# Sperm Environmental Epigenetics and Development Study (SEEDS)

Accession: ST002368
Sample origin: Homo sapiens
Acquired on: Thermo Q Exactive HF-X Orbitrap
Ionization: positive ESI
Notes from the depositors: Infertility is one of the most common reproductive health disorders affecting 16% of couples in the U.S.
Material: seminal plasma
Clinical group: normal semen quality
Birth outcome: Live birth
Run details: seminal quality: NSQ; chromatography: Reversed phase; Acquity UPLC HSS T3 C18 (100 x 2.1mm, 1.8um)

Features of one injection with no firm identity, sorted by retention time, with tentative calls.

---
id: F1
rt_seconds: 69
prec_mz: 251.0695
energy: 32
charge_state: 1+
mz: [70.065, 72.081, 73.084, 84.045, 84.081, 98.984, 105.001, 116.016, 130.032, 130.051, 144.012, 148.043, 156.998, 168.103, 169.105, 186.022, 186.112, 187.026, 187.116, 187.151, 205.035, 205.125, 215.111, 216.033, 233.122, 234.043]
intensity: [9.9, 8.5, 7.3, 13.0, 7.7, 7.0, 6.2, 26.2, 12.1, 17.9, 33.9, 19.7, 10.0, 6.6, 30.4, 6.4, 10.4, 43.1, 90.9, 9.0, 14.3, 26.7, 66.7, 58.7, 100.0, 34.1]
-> Precursor loses NH3 to 234.043, H2O + NH3 to 216.033. Low-mass fragments fit 84.081 C5H10N+, 84.045 C4H6NO+, 72.081 C4H10N+, 70.065 C4H8N+.

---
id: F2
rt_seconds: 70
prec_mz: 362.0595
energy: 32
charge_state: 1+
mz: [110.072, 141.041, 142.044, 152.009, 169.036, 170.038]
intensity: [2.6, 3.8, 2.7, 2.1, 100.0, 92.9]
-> Tentative formulas, best first: C16H13FN3O4S+ (87% of fragment height). The spectrum may be mixed.

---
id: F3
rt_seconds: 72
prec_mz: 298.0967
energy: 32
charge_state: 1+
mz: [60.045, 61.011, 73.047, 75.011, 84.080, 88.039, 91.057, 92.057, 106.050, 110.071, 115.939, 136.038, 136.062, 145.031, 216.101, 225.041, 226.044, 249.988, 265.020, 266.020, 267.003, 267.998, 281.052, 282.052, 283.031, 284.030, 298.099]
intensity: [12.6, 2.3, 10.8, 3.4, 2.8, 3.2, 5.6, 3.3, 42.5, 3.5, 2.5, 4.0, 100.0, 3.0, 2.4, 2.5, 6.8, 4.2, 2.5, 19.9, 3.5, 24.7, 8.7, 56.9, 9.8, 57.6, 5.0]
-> Likely 5'-methylthioadenosine, CSCC1OC(n2cnc3c(N)ncnc32)C(O)C1O (C11H15N5O3S, [M+H]+). Some main peaks are unassigned, so the spectrum may be mixed. The spectrum may be mixed.

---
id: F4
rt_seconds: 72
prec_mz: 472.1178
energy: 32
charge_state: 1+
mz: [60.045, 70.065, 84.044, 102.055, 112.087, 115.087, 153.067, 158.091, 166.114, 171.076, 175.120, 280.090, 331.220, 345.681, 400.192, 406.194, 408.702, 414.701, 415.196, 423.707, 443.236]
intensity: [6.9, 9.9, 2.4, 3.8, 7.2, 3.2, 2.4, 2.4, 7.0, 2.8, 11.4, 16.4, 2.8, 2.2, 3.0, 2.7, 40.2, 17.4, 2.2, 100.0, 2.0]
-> Low-mass fragments fit 112.087 C5H10N3+, 70.065 C4H8N+, 60.045 C2H6NO+. The spectrum may be mixed.

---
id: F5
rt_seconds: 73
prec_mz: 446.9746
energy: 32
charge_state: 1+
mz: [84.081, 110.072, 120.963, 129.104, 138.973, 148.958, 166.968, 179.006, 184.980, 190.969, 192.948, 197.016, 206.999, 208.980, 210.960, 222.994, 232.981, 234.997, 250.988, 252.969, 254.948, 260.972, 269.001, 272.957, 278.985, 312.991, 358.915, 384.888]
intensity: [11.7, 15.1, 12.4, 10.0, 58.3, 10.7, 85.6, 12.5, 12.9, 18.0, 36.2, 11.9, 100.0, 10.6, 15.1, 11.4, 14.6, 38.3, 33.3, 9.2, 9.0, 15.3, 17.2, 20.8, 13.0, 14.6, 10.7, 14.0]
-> Reads as inorganic or metal-containing ion. Confidence 0.80.

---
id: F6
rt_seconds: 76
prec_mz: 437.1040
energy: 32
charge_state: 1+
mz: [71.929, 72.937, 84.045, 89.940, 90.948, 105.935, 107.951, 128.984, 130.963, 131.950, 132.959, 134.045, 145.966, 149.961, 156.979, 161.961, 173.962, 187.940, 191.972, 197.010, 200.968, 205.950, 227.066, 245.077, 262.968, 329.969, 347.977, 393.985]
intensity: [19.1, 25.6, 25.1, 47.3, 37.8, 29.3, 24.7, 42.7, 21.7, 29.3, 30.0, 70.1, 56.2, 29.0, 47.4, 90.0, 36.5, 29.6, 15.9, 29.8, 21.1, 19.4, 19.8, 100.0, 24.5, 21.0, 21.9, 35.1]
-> Low-mass fragments fit 84.045 C4H6NO+.

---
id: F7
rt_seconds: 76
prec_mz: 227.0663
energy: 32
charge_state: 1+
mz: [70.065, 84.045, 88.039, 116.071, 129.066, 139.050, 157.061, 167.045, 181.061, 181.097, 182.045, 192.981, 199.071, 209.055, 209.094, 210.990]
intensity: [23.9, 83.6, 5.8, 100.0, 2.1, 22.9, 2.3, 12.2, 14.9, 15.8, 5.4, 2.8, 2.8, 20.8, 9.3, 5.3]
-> The ion is C9H11N2O5+. Confidence 1.00. The spectrum may be mixed.
Peak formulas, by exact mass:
- 70.065 C4H8N+
- 84.045 C4H6NO+
- 88.039 C3H6NO2+
- 139.050 C6H7N2O2+ (loss of C3H4O3)
- 167.045 C7H7N2O3+ (loss of C2H4O2)
- 181.061 C8H9N2O3+ (loss of CH2O2)
- 182.045 C8H8NO4+ (loss of CH3NO)
- 209.055 C9H9N2O4+ (loss of H2O)

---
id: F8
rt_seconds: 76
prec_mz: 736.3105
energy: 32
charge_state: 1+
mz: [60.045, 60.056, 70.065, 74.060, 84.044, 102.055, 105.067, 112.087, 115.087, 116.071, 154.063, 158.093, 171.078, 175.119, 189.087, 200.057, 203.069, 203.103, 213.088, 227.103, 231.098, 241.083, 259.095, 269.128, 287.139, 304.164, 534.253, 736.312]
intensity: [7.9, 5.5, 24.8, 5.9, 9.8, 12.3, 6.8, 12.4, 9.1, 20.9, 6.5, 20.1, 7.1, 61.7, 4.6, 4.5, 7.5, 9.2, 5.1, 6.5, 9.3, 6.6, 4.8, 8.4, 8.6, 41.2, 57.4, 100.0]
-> Low-mass fragments fit 158.093 C6H12N3O2+, 116.071 C5H10NO2+, 115.087 C5H11N2O+, 112.087 C5H10N3+, 105.067 C3H9N2O2+, 102.055 C4H8NO2+, 84.044 C4H6NO+, 74.060 C3H8NO+, 70.065 C4H8N+, 60.045 C2H6NO+.

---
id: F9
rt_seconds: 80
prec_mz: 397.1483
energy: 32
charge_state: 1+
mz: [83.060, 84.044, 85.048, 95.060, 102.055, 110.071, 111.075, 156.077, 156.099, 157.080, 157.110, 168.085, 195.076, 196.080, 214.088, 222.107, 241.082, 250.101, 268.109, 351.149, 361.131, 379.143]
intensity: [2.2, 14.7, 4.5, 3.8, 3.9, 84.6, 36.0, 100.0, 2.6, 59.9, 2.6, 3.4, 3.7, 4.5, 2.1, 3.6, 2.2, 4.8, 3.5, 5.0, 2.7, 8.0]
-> Low-mass fragments fit 156.077 C6H10N3O2+, 110.071 C5H8N3+, 84.044 C4H6NO+. The spectrum may be mixed.

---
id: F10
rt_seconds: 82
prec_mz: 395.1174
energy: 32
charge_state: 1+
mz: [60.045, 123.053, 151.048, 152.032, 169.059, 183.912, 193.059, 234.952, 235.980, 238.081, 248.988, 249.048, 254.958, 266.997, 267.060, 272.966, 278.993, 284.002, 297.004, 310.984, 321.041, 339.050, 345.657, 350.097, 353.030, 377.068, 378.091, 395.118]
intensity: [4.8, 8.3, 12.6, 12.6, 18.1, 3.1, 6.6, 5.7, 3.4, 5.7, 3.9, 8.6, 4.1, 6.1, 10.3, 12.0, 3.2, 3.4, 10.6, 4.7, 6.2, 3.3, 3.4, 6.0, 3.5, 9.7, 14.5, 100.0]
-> Ion formula probably C14H20N4NaO8+. Confidence 0.72.
Peak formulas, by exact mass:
- 60.045 C2H6NO+
- 123.053 C4H8N2NaO+
- 151.048 C5H8N2NaO2+
- 152.032 C5H7NNaO3+
- 169.059 C5H10N2NaO3+
- 193.059 C7H10N2NaO3+
- 238.081 C8H13N3NaO4+
- 249.048 C9H10N2NaO5+
- 266.997 C6H4N4NaO7+
- 267.060 C9H12N2NaO6+
- 350.097 C13H17N3NaO7+ (loss of CH3NO)
- 378.091 C14H17N3NaO8+ (loss of NH3)
- 395.118 C14H20N4NaO8+ (precursor)

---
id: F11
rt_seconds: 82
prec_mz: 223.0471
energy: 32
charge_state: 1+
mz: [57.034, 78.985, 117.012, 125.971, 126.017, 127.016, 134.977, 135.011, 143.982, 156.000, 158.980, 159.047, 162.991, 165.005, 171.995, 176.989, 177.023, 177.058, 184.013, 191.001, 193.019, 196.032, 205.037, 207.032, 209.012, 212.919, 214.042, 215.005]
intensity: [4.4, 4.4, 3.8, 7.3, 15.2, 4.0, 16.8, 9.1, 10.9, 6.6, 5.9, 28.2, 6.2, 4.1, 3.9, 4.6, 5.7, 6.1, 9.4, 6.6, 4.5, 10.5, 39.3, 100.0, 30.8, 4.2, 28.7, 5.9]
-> Reads as metal adduct ion. Confidence 0.95. The spectrum may be mixed.

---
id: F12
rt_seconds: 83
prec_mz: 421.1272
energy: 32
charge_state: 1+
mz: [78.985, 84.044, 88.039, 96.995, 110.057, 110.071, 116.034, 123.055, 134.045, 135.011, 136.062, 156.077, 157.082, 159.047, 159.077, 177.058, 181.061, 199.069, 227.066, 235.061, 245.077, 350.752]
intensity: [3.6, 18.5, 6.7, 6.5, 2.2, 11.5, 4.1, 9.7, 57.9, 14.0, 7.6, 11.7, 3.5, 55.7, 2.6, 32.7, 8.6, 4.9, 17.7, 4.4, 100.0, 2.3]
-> Low-mass fragments fit 156.077 C6H10N3O2+, 136.062 C5H6N5+, 123.055 C6H7N2O+, 88.039 C3H6NO2+, 84.044 C4H6NO+. Tentative formulas, best first: C16H25N2O9S+ (85% of fragment height).

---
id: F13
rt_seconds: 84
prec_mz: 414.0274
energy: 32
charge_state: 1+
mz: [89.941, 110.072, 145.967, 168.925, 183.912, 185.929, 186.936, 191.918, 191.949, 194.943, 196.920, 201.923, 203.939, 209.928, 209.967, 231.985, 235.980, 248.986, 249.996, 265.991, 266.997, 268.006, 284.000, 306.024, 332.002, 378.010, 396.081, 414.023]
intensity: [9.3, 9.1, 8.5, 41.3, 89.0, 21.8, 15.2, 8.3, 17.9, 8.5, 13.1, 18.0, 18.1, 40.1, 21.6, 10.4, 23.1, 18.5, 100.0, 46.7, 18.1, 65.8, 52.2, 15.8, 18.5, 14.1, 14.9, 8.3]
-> Reads as iron adduct ion (FeC15H19N2O6Cl+). Confidence 0.71.

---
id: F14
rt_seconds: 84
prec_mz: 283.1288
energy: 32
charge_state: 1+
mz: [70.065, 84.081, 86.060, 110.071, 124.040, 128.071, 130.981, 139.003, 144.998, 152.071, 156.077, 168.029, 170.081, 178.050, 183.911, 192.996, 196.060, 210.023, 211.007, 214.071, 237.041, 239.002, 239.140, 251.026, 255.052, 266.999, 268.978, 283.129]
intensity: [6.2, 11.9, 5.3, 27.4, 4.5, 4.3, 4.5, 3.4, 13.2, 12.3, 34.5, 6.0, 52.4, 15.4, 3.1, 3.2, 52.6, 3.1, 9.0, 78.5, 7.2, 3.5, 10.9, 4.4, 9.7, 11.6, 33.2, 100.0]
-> Ion C13H19N2O5+, likely [M+H]+ of C13H18N2O5; structure open. Likely class: Carboxylic acids and derivatives. This scan alone may not settle the call. Confidence 0.93.
Ranked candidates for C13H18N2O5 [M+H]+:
- 0.44 tyrosylthreonine, CC(O)C(NC(=O)C(N)Cc1ccc(O)cc1)C(=O)O
- 0.56 not listed
Peak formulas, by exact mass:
- 70.065 C4H8N+
- 84.081 C5H10N+
- 86.060 C4H8NO+
- 124.040 C6H6NO2+
- 128.071 C6H10NO2+
- 152.071 C8H10NO2+
- 168.029 C7H6NO4+
- 170.081 C8H12NO3+
- 178.050 C9H8NO3+
- 196.060 C9H10NO4+ (loss of C4H9NO)
- 214.071 C9H12NO5+ (loss of C4H7N)
- 239.140 C12H19N2O3+ (loss of CO2)
- 283.129 C13H19N2O5+ (precursor)

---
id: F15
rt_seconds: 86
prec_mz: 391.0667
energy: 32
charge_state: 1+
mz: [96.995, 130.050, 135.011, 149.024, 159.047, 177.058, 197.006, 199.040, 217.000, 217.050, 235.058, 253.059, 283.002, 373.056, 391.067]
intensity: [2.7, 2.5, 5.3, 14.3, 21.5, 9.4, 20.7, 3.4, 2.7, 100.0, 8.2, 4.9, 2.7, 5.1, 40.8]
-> Unassigned.

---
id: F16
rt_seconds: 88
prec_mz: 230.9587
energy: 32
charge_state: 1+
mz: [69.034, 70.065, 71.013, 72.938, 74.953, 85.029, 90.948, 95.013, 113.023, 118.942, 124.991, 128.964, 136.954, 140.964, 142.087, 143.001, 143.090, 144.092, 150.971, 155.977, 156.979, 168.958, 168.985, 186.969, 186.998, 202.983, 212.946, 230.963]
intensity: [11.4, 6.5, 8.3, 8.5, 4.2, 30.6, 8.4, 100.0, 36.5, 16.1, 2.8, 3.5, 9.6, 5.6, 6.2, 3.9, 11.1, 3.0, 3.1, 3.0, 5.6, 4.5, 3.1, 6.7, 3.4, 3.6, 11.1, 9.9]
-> Low-mass fragments fit 95.013 C5H3O2+.

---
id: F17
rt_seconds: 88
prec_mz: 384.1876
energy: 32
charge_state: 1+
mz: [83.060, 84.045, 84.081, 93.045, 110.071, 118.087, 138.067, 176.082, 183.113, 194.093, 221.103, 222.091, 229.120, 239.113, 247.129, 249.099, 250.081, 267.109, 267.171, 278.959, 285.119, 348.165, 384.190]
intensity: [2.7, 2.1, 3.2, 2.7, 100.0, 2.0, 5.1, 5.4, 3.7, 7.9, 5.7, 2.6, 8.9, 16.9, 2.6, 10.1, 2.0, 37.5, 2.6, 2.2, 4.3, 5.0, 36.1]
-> Tentatively CC(C)C(NC(=O)C(CCC(=O)O)NC(=O)C(N)Cc1cnc[nH]1)C(=O)O or a related isomer (C16H25N5O6, [M+H]+). Confidence 0.52.
Ranked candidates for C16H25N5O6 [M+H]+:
- 0.40 CC(C)C(NC(=O)C(CCC(=O)O)NC(=O)C(N)Cc1cnc[nH]1)C(=O)O
- 0.60 not listed
Peak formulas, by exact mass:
- 110.071 C5H8N3+
- 138.067 C6H8N3O+
- 176.082 C9H10N3O+
- 194.093 C9H12N3O2+
- 221.103 C10H13N4O2+
- 239.113 C10H15N4O3+
- 249.099 C11H13N4O3+
- 267.109 C11H15N4O4+
- 285.119 C11H17N4O5+ (loss of C5H9NO)
- 384.190 C16H26N5O6+ (precursor)

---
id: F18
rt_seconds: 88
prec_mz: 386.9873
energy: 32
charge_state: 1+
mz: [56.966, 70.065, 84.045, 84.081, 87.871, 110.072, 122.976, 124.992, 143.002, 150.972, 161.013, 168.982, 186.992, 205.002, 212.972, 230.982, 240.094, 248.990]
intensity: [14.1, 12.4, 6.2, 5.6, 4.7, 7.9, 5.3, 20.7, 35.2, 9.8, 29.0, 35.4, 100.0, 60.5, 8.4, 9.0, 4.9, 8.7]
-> Reads as metal adduct ion. Confidence 0.82.

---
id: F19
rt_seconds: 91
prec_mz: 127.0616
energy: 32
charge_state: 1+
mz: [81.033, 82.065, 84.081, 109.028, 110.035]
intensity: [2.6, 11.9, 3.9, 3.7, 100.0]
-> Ion C4H7N4O+, likely [M+H]+ of C4H6N4O; structure open. Confidence 0.87.
Ranked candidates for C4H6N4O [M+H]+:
- 0.34 5-Aminoimidazole-4-carboxamide, NC(=O)c1nc[nH]c1N
- 0.66 not listed
Peak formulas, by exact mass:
- 110.035 C4H4N3O+ (loss of NH3)
